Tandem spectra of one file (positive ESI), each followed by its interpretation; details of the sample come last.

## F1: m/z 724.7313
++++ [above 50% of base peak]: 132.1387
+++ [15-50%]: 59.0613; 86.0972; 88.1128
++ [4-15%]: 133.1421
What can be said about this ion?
Candidate ion formulas, none certain: C50H94NO+ 0.52. Low-mass fragments fit 132.1387 C7H18NO+, 88.1128 C5H14N+, 86.0972 C5H12N+. Retention 14.4 min.

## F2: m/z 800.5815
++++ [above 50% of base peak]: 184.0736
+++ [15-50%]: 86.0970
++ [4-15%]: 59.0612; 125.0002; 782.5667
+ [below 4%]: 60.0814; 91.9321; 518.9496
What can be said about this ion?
Best ion formula, uncertain: C44H83NO9P+. Likely class: Glycerophospholipids. Retention 8.1 min.
Annotated peaks: 86.0970 C5H12N+; 125.0002 C2H6O4P+; 184.0736 C5H15NO4P+

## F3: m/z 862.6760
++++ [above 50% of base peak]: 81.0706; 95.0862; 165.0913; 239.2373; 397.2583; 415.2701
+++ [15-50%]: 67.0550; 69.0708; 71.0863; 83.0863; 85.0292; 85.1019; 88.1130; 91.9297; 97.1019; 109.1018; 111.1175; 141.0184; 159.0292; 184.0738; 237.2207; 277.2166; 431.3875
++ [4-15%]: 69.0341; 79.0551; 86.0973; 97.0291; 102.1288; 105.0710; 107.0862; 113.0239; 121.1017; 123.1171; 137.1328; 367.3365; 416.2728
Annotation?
Best ion formula, uncertain: C48H94N3NaO6P+. This ion alone may not settle the call. Retention 14.3 min.
Annotated peaks: 67.0550 C5H7+; 69.0341 C4H5O+; 69.0708 C5H9+; 71.0863 C5H11+; 79.0551 C6H7+; 81.0706 C6H9+; 83.0863 C6H11+; 85.0292 C4H5O2+; 85.1019 C6H13+; 86.0973 C5H12N+; 88.1130 C5H14N+; 95.0862 C7H11+; 97.0291 C5H5O2+; 97.1019 C7H13+; 102.1288 C6H16N+; 105.0710 C8H9+; 107.0862 C8H11+; 109.1018 C8H13+; 111.1175 C8H15+; 121.1017 C9H13+; 123.1171 C9H15+; 137.1328 C10H17+; 165.0913 C10H13O2+; 239.2373 C16H31O+

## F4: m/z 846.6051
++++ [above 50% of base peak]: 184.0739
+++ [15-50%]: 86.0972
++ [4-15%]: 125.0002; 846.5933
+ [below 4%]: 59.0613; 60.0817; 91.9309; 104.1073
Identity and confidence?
Best ion formula, uncertain: C49H85NO8P+. Likely class: Glycerophospholipids. Retention 10.7 min.
Annotated peaks: 86.0972 C5H12N+; 125.0002 C2H6O4P+; 184.0739 C5H15NO4P+

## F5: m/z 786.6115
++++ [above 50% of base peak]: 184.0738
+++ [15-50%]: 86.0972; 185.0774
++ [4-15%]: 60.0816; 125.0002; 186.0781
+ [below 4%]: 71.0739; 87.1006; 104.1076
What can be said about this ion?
Low-mass fragments fit 86.0972 C5H12N+, 60.0816 C3H10N+. Retention 12.2 min.

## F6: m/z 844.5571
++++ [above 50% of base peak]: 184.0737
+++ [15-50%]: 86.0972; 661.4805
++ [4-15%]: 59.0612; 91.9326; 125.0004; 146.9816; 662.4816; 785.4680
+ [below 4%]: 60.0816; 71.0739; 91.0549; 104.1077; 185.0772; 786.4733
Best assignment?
Low-mass fragments fit 86.0972 C5H12N+, 59.0612 C2H7N2+. Retention 8.5 min.

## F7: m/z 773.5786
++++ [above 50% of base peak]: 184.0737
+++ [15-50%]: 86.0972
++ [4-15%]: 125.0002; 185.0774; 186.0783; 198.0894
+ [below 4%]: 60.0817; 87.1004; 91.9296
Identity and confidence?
Best ion formula, uncertain: C42H82N2O8P+. This ion alone may not settle the call. Retention 13.1 min.
Annotated peaks: 86.0972 C5H12N+; 125.0002 C2H6O4P+; 184.0737 C5H15NO4P+; 198.0894 C6H17NO4P+

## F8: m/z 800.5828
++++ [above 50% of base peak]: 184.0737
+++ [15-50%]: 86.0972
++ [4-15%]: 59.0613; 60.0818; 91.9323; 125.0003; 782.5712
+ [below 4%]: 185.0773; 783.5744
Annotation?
Best ion formula, uncertain: C44H83NO9P+. Likely class: Glycerophospholipids. Retention 8.5 min.
Annotated peaks: 60.0818 C3H10N+; 86.0972 C5H12N+; 125.0003 C2H6O4P+; 184.0737 C5H15NO4P+; 782.5712 C44H81NO8P+ (H2O lost)

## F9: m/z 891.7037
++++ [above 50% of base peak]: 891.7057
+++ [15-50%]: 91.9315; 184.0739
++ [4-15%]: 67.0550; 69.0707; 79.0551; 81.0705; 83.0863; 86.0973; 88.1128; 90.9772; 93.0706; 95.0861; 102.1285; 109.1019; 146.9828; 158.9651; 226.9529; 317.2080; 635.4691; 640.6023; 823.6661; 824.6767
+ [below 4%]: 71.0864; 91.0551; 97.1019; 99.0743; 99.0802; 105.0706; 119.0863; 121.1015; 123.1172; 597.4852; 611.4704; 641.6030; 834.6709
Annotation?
Low-mass fragments fit 123.1172 C9H15+, 121.1015 C9H13+, 119.0863 C9H11+, 109.1019 C8H13+, 105.0706 C8H9+, 102.1285 C6H16N+, 97.1019 C7H13+, 95.0861 C7H11+, 93.0706 C7H9+, 91.0551 C7H7+, 88.1128 C5H14N+, 86.0973 C5H12N+, 83.0863 C6H11+, 81.0705 C6H9+, 79.0551 C6H7+, 71.0864 C5H11+, 69.0707 C5H9+, 67.0550 C5H7+. Retention 14.6 min.

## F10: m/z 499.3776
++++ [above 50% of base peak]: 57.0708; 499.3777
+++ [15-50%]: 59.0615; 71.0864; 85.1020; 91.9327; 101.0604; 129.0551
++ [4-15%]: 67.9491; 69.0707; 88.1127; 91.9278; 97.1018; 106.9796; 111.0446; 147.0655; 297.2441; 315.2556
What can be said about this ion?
Candidate ion formulas, none certain: C27H51N2O6+ 0.09. Low-mass fragments fit 97.1018 C7H13+, 88.1127 C5H14N+, 85.1020 C6H13+, 71.0864 C5H11+, 69.0707 C5H9+, 59.0615 C2H7N2+, 57.0708 C4H9+. Retention 10.2 min.

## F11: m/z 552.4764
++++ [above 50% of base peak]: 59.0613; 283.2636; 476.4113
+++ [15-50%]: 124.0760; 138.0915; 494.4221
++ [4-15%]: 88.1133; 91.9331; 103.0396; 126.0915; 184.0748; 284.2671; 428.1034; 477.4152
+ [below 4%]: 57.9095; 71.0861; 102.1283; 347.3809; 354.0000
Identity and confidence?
Candidate ion formulas, none certain: C32H62N3O4+ 0.08. Low-mass fragments fit 103.0396 C4H7O3+, 59.0613 C2H7N2+. Retention 5.8 min.

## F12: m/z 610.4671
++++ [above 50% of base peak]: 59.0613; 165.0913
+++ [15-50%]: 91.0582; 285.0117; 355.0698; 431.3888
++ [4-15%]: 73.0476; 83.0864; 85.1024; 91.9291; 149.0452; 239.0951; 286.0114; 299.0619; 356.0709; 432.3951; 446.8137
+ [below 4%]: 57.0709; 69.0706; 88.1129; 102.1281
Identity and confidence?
Ion C35H64NO7+, likely [M+NH4]+ of C35H60O7; structure open. Some main peaks are unassigned, so the spectrum may be mixed. Retention 9.2 min.

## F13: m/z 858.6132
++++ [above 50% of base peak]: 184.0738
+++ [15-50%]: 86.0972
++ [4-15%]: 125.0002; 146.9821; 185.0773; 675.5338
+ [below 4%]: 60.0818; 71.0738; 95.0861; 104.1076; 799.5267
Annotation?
Best ion formula, uncertain: C47H89NO10P+. Retention 13.2 min.
Annotated peaks: 86.0972 C5H12N+; 125.0002 C2H6O4P+; 184.0738 C5H15NO4P+

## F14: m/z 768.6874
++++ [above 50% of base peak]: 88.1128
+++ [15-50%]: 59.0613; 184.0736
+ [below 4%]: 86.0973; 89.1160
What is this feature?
Low-mass fragments fit 88.1128 C5H14N+, 59.0613 C2H7N2+. Retention 14.6 min.

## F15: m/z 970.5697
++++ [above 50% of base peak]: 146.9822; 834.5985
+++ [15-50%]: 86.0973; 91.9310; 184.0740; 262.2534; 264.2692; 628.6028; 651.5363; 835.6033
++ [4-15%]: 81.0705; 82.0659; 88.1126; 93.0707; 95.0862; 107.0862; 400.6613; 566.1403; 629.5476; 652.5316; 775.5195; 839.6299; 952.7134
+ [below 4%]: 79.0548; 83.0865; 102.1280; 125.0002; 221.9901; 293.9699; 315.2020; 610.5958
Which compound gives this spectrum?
Low-mass fragments fit 95.0862 C7H11+, 93.0707 C7H9+, 88.1126 C5H14N+, 86.0973 C5H12N+, 82.0659 C5H8N+, 81.0705 C6H9+. Retention 13.4 min.

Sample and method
Species: Homo sapiens
Instrument: Q-Exactive
Preparation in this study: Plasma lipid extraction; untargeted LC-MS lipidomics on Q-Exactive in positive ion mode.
Material: plasma
Method: positive mode LC-MS, Q-Exactive
Clinical group: normal control
Title: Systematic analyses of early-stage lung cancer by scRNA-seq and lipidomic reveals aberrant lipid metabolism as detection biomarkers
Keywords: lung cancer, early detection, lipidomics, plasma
